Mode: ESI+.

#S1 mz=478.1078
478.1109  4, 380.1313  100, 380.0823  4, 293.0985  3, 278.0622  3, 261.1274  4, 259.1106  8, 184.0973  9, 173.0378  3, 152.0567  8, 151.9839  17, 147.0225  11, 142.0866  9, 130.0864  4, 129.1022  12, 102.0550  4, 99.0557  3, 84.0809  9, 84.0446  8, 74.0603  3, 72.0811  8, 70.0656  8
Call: Precursor loses H3PO4 to 380.1313. Small ions: 142.0866 C7H12NO2+, 84.0809 C5H10N+, 84.0446 C4H6NO+, 72.0811 C4H10N+, 70.0656 C4H8N+. Eluted at 0.4 min.

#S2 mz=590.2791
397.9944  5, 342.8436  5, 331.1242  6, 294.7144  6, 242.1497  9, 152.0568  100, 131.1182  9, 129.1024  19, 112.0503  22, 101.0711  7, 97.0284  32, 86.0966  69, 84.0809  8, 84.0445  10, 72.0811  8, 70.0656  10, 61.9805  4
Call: Small ions: 131.1182 C6H15N2O+, 129.1024 C6H13N2O+, 112.0503 C4H6N3O+, 101.0711 C4H9N2O+, 97.0284 C5H5O2+, 86.0966 C5H12N+, 84.0809 C5H10N+, 84.0445 C4H6NO+, 72.0811 C4H10N+, 70.0656 C4H8N+. Eluted at 0.4 min.

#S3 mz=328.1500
299.2203  2, 231.0970  9 = C9H15N2O5+, 213.0872  27 = C9H13N2O4+, 196.0596  2, 185.0922  21 = C8H13N2O3+, 175.1193  2, 156.0770  16 = C6H10N3O2+, 150.0551  18 = C8H8NO2+, 141.1024  7 = C7H13N2O+, 129.1026  12 = C6H13N2O+, 116.0707  28 = C5H10NO2+, 110.0716  16 = C5H8N3+, 86.0966  4 = C5H12N+, 84.0808  16 = C5H10N+, 84.0445  3, 72.0810  3, 70.0655  100 = C4H8N+
Call: Tentatively Pro-Asp-Pro, O=C(O)CC(NC(=O)C1CCCN1)C(=O)N1CCCC1C(=O)O or a related isomer (C14H21N3O6, [M+H]+). Eluted at 0.4 min.
Candidates for C14H21N3O6 [M+H]+, with the chance of each: Pro-Asp-Pro, O=C(O)CC(NC(=O)C1CCCN1)C(=O)N1CCCC1C(=O)O 0.60; none of these 0.40

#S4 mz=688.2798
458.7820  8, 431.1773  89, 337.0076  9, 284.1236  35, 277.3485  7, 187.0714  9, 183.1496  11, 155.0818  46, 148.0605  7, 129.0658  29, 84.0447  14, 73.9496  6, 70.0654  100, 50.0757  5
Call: Small ions: 155.0818 C7H11N2O2+, 129.0658 C5H9N2O2+, 84.0447 C4H6NO+, 70.0654 C4H8N+. Eluted at 0.4 min.

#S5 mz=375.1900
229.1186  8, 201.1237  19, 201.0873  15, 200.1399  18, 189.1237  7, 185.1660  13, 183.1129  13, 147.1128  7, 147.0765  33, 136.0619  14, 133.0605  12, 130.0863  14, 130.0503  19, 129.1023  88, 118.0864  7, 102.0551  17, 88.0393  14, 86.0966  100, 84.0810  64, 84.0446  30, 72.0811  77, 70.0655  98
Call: Small ions: 147.1128 C6H15N2O2+, 147.0765 C5H11N2O3+, 136.0619 C5H6N5+, 130.0863 C6H12NO2+, 130.0503 C5H8NO3+, 129.1023 C6H13N2O+, 118.0864 C5H12NO2+, 102.0551 C4H8NO2+, 88.0393 C3H6NO2+, 86.0966 C5H12N+, 84.0810 C5H10N+, 84.0446 C4H6NO+, 72.0811 C4H10N+, 70.0655 C4H8N+. Eluted at 0.5 min.

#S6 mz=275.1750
275.1748  54 = C16H23N2O2+ (precursor), 205.1046  9, 204.1022  100 = C12H14NO2+, 175.1197  10, 159.0283  25, 147.0445  28 = C9H7O2+, 130.0865  10 = C6H12NO2+, 130.0500  14, 129.1024  35 = C6H13N2O+, 126.0916  22 = C7H12NO+, 125.0711  6 = C6H9N2O+, 120.0811  6 = C8H10N+, 113.0000  70, 110.0713  14, 88.0395  15 = C3H6NO2+, 86.0966  28 = C5H12N+, 85.0285  16 = C4H5O2+, 84.0810  74 = C5H10N+, 84.0447  16 = C4H6NO+, 72.0812  56 = C4H10N+, 70.0655  54 = C4H8N+, 60.0449  5 = C2H6NO+
Call: Tentative composition C16H23N2O2+. Possibly formed in the source. Eluted at 0.5 min.

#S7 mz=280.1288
221.0188  19, 205.0974  6 = C11H13N2O2+, 182.0804  4, 177.1023  5 = C10H13N2O+, 150.0587  7, 136.0760  10 = C8H10NO+, 133.0606  4, 133.0318  6, 129.1022  4, 120.0809  100 = C8H10N+, 104.1070  12 = C5H14NO+, 104.0531  7, 86.0967  6 = C5H12N+, 84.0810  6 = C5H10N+, 84.0446  4 = C4H6NO+, 72.0811  23 = C4H10N+, 70.0655  15 = C4H8N+
Call: [M+H]+ of C13H17N3O4; probably Phe-Gly-Gly, NC(Cc1ccccc1)C(=O)NCC(=O)NCC(=O)O or a near isomer. Eluted at 0.5 min.
Candidates for C13H17N3O4 [M+H]+, with the chance of each: Phe-Gly-Gly, NC(Cc1ccccc1)C(=O)NCC(=O)NCC(=O)O 0.76; none of these 0.24

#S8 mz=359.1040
262.1295  5, 261.1267  100 = C11H21N2O3S+, 243.1163  9, 215.1395  3, 184.0968  9 = C9H14NO3+, 183.1492  3, 175.0537  4 = C6H11N2O2S+, 159.0587  10 = C6H11N2OS+, 147.0766  7 = C5H11N2O3+, 142.0867  7 = C7H12NO2+, 132.0479  11 = C5H10NOS+, 130.0864  4, 129.1023  7 = C6H13N2O+, 114.0373  4, 99.0552  6 = C4H7N2O+, 88.0217  16 = C3H6NS+, 86.0965  14 = C5H12N+, 84.0810  9 = C5H10N+, 84.0446  3, 72.0812  7 = C4H10N+, 72.0447  5 = C3H6NO+, 70.0655  20 = C4H8N+
Call: Likely Phosphopantetheine, CC(C)(COP(=O)(O)O)C(O)C(=O)NCCC(=O)NCCS (C11H23N2O7PS, [M+H]+). Eluted at 0.5 min.
Candidates for C11H23N2O7PS [M+H]+, with the chance of each: Phosphopantetheine, CC(C)(COP(=O)(O)O)C(O)C(=O)NCCC(=O)NCCS 0.77; none of these 0.23

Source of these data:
Organism: Mus musculus
Mass spectrometer: Q Exactive
Sample: method: reverse phase C18, positive ESI, Q Exactive; material: jejunum; extract: methanol-water (1:1)
Dataset: ABX 3D Mouse Plates 1-16
Tags: 3DMouse
